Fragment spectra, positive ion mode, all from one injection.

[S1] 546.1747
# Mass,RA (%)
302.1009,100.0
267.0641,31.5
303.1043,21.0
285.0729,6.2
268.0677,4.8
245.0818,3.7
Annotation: Candidate ion formulas, none certain: C28H29NNaO9+ (100% of fragment height). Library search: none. Elutes at 4.5 min.

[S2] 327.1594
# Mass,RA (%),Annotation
327.1596,100.0,C20H23O4+ precursor
239.0719,33.2,
271.0972,27.8,C16H15O4+
285.1135,21.2,C17H17O4+
297.1139,20.7,C18H17O4+
241.0484,11.1,C14H9O4+
310.1086,10.8,
309.1152,9.9,
255.0659,9.7,C15H11O4+
240.0758,8.2,
229.0503,7.7,C13H9O4+
259.0981,7.3,C15H15O4+
183.0782,7.3,
257.0786,6.5,
Annotation: Ion C20H23O4+, likely [M+H]+ of C20H22O4; structure open. (p = 0.96). Elutes at 5.0 min.
Chance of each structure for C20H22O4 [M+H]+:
- Dentatin, C=CC(C)(C)c1c2c(c(OC)c3ccc(=O)oc13)C=CC(C)(C)O2 (0.29)
- C=CC(C)(C)c1c(OC)c2c(c3ccc(=O)oc13)OC(C)(C)C=C2 (0.17)
- none of these (0.54)

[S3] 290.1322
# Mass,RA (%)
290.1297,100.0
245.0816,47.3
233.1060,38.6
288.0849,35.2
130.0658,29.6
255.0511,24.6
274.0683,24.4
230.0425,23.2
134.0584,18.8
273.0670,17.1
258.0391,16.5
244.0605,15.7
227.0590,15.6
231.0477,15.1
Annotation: Small ions: 130.0658 C9H8N+. Possible markers: 130.0658 (indole methylene). No confident formula. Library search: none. Elutes at 3.8 min.

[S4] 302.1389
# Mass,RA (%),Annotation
302.1396,100.0,C17H20NO4+ precursor
214.1220,45.5,C14H16NO+
181.0890,35.6,C13H11N+•
284.1657,26.3,
272.0932,22.8,C15H14NO4+
254.0820,18.8,C15H12NO3+
269.1039,13.5,C16H15NO3+•
287.1170,12.9,C16H17NO4+•
196.1139,12.8,
258.1134,12.3,C15H16NO3+
167.0731,12.0,C12H9N+•
226.0862,11.4,C14H12NO2+
256.1714,8.7,
180.0809,8.6,C13H10N+
Annotation: Ion C17H20NO4+, likely [M+H]+ of C17H19NO4; structure open. (p = 0.84). Elutes at 4.1 min.
Chance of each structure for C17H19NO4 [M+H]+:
- 5,8,9-trimethoxy-2,2-dimethyl-2h-pyrano[2,3-b]quinoline, COc1ccc2c(OC)c3c(nc2c1OC)OC(C)(C)C=C3 (0.19)
- C=C(C)C1Cc2c(nc3c(OC)c(OC)ccc3c2OC)O1 (0.05)
- Veprisine, COc1ccc2c3c(c(=O)n(C)c2c1OC)C=CC(C)(C)O3 (0.04)
- none of these (0.72)

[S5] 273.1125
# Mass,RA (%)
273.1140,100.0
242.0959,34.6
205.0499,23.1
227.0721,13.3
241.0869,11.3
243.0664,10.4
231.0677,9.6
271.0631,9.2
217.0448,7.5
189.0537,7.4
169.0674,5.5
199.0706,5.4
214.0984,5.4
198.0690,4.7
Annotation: The ion is C16H17O4+. Elutes at 4.0 min.

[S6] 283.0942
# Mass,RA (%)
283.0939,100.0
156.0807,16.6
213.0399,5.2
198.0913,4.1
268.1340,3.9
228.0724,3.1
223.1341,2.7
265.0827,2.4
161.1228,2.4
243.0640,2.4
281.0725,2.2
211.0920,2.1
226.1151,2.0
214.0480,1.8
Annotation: Ion formula probably C15H16NaO4+. This ion alone may not settle the call. Elutes at 3.9 min.

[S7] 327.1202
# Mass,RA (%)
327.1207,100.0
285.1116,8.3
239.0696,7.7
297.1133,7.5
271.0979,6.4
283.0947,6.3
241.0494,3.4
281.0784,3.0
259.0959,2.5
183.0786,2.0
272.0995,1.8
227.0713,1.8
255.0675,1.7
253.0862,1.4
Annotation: Reads as metal adduct ion. (p = 0.62). Elutes at 4.3 min.

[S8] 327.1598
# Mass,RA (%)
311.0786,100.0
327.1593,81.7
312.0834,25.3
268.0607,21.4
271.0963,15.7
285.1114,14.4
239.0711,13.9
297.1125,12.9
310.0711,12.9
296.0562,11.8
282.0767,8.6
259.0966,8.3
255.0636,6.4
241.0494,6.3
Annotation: Ion C20H23O4+, likely [M+H]+ of C20H22O4; structure open. Elutes at 4.0 min.

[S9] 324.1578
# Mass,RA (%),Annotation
105.0333,100.0,C7H5O+
324.1577,35.9,C20H22NO3+ precursor
202.1217,9.5,C13H16NO+
106.0363,6.3,
271.0968,5.9,
160.0754,4.6,C10H10NO+
281.0787,4.4,
241.0492,4.1,
239.0685,4.0,
203.1276,3.2,
Annotation: Ion formula probably C20H22NO3+. (p = 0.52). Elutes at 4.5 min.

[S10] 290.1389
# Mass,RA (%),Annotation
234.0766,100.0,C12H12NO4+
290.1395,51.2,C16H20NO4+ precursor
202.0496,25.5,C11H8NO3+
174.0547,18.7,C10H8NO2+
273.0621,14.1,
235.0791,11.5,
229.0868,10.2,C14H13O3+
288.0874,7.2,
148.0750,7.2,C9H10NO+
219.0527,7.1,
176.0694,6.5,C10H10NO2+
133.0511,6.2,
248.0576,6.2,
275.0754,6.0,
Annotation: Ion C16H20NO4+, likely [M+H]+ of C16H19NO4; structure open. Likely class: Quinolines and derivatives. (p = 0.88). Elutes at 4.7 min.

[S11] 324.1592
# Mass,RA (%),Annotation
105.0331,100.0,C7H5O+
324.1577,16.7,C20H22NO3+ precursor
202.1226,12.0,C13H16NO+
297.1136,8.1,
271.0957,6.6,
239.0697,6.3,C15H11O3+
281.0806,6.1,
77.0383,5.9,C6H5+
308.1641,5.8,
106.0382,5.4,
241.0479,5.0,
285.1144,3.8,
121.0634,3.3,
255.0653,3.3,
Annotation: Ion formula probably C20H22NO3+. This scan alone may not settle the call. (p = 0.84). Elutes at 4.5 min.

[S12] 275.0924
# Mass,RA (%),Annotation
205.0497,100.0,C11H9O4+
275.0918,57.5,C15H15O5+ precursor
257.0811,29.6,C15H13O4+
206.0534,23.4,
273.1146,18.7,
242.0568,12.0,C14H10O4+•
214.0642,11.2,
189.0513,9.7,
177.0534,8.7,C10H9O3+
243.0714,7.3,
202.0880,7.3,
141.0693,7.1,C11H9+
227.0657,7.1,
198.0633,6.9,
Annotation: Ion C15H15O5+, likely [M+H]+ of C15H14O5; structure open. (p = 0.83). Elutes at 4.0 min.

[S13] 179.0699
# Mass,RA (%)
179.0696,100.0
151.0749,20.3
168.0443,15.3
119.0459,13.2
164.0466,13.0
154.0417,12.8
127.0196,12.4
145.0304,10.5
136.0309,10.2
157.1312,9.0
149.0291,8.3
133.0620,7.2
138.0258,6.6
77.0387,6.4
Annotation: Neutral losses: CO to 151.0749. Small ions: 77.0387 C6H5+. No confident formula. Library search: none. Elutes at 4.9 min.

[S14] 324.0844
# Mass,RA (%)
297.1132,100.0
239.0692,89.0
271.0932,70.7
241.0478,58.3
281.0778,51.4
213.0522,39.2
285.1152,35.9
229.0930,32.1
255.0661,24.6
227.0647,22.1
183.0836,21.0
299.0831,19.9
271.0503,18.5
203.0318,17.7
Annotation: The ion is C16H15NNaO5+. This ion alone may not settle the call. Elutes at 4.9 min.

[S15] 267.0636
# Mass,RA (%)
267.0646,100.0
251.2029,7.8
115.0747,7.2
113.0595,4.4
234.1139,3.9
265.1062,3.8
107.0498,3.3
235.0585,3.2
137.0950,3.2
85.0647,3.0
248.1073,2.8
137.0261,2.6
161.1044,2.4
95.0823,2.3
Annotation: The ion is C14H12NaO4+. This ion alone may not settle the call. Elutes at 4.5 min.

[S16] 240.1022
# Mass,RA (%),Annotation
105.0335,100.0,C7H5O+
240.1026,52.7,C15H14NO2+ precursor
118.0654,17.4,C8H8N+
122.0606,17.3,C7H8NO+
106.0359,11.2,
77.0379,5.1,C6H5+
131.0485,4.2,C9H7O+
Annotation: Ion C15H14NO2+, likely [M+H]+ of C15H13NO2; structure open. (p = 0.89). Elutes at 4.4 min.

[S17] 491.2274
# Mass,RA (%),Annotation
491.2278,100.0,C26H35O9+ precursor
385.2002,40.0,C23H29O5+
341.2113,38.6,C22H29O3+
369.2079,38.1,C23H29O4+
161.0596,36.0,C10H9O2+
411.2193,30.7,
455.2086,25.5,C26H31O7+
429.2303,23.5,
367.1895,21.9,C23H27O4+
473.2232,13.3,
159.0794,12.4,C11H11O+
185.0954,12.1,C13H13O+
386.2029,12.1,
187.0744,11.5,C12H11O2+
Annotation: Ion formula probably C26H35O9+. (p = 0.65). Elutes at 4.3 min.

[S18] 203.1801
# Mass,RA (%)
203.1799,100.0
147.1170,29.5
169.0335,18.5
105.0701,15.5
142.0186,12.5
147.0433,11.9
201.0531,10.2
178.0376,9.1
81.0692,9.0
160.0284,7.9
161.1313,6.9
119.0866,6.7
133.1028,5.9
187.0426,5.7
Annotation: The ion is C15H23+. Elutes at 4.5 min.

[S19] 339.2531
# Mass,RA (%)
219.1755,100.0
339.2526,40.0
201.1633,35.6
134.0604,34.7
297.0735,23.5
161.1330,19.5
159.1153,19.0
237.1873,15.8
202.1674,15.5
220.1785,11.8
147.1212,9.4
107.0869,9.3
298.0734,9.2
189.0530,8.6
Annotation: Ion formula probably C20H35O4+. This scan alone may not settle the call. Elutes at 4.3 min.

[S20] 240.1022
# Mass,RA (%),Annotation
121.0287,100.0,C7H5O2+
122.0330,11.5,
240.1039,10.9,C15H14NO2+ precursor
131.0484,8.3,C9H7O+
189.0544,4.5,
Annotation: Ion formula probably C15H14NO2+. This scan alone may not settle the call. (p = 0.68). Elutes at 4.6 min.

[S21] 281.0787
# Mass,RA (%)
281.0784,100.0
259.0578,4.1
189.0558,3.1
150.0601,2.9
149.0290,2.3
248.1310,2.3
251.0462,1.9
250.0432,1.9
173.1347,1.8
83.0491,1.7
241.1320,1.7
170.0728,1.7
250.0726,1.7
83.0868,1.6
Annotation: Ion formula probably C15H14NaO4+. This scan alone may not settle the call. Elutes at 5.0 min.

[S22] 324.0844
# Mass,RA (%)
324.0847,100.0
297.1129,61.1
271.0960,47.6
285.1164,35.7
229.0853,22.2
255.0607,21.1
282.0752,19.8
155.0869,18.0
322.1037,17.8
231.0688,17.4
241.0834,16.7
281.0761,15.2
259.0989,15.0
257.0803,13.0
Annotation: The ion is C16H15NNaO5+. This ion alone may not settle the call. Elutes at 4.9 min.

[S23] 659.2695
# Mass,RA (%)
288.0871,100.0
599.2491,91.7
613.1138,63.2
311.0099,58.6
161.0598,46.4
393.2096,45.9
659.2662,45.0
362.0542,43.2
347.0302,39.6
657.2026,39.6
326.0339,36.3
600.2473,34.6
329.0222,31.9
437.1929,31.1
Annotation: Neutral losses: C2H4O2 to 599.2491. No confident formula. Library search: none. Elutes at 4.2 min.

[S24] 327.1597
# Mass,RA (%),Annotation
327.1599,100.0,C20H23O4+ precursor
285.1121,46.7,C17H17O4+
271.0941,23.5,
239.0704,18.6,C15H11O3+
297.1110,17.9,C18H17O4+
270.0758,14.8,
211.0752,10.3,C14H11O2+
241.0520,9.4,
286.1095,7.2,
310.1097,7.2,
259.0995,6.6,
253.0869,5.8,C16H13O3+
254.0881,5.0,
242.0522,4.9,
Annotation: Ion C20H23O4+, likely [M+H]+ of C20H22O4; structure open. This scan alone may not settle the call. (p = 0.81). Elutes at 5.1 min.
Chance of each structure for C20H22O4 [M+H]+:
- Dentatin, C=CC(C)(C)c1c2c(c(OC)c3ccc(=O)oc13)C=CC(C)(C)O2 (0.26)
- C=CCc1cc(O)c(O)c(-c2cc(CC=C)cc(OC)c2OC)c1 (0.06)
- CC=CCc1c(C=Cc2ccc(O)c(OC)c2)cc(O)cc1OC (0.05)
- none of these (0.63)

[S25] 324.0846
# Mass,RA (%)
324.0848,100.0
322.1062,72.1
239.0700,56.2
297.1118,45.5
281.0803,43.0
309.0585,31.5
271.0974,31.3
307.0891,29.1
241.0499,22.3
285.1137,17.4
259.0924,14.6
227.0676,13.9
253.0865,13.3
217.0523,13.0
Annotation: Ion formula probably C16H15NNaO5+. This scan alone may not settle the call. Elutes at 4.4 min.

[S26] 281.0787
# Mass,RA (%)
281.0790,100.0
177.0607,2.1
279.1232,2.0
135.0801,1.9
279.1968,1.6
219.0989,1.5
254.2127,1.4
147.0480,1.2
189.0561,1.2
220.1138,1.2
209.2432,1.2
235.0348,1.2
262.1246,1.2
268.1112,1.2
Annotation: Ion formula probably C15H14NaO4+. This scan alone may not settle the call. Elutes at 5.0 min.

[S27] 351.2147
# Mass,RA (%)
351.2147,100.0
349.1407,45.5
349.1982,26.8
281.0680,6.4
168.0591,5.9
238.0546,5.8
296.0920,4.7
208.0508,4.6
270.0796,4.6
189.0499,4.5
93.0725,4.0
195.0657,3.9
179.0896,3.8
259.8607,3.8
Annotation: No confident formula. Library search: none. Elutes at 4.2 min.

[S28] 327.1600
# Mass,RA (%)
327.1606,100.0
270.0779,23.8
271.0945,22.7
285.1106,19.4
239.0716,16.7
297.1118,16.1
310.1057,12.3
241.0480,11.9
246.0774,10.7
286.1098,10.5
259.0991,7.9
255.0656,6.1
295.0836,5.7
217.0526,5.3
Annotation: The ion is C20H23O4+. This scan alone may not settle the call. Elutes at 5.0 min.

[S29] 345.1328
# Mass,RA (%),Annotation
345.1320,100.0,C19H21O6+ precursor
269.0805,80.0,C16H13O4+
227.0336,22.1,C13H7O4+
270.0841,18.7,
199.0366,16.8,
243.1736,11.9,
227.0670,10.1,
125.0552,9.1,
81.0316,8.2,
241.0838,7.5,
312.0834,6.5,
175.0402,6.0,
295.1012,6.0,
147.0460,5.7,
Annotation: Ion formula probably C19H21O6+. (p = 0.60). Elutes at 3.9 min.

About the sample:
Organism: Citrus sinensis
Mass spectrometer: maXis 4G
Study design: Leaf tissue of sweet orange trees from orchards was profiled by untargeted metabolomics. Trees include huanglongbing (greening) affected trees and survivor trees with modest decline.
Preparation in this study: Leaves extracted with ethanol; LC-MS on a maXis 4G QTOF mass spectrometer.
Extract: ethanol
Method: maXis 4G LC-MS
Material: leaf
Title: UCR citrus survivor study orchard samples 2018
